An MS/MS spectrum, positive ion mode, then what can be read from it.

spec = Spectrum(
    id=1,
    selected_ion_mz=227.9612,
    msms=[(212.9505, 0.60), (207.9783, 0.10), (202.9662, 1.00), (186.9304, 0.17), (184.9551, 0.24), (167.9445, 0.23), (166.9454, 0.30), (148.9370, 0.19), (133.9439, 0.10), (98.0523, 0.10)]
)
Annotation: Likely inorganic or metal-containing ion. A better scan would help confirm this. tR 2.6 min.

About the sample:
Source given for the study: Colostethus panamansis
Mass spectrometer: maXis
Sample metadata: extract: ethyl acetate; medium: R2A broth; setting: dorsal skin
Study: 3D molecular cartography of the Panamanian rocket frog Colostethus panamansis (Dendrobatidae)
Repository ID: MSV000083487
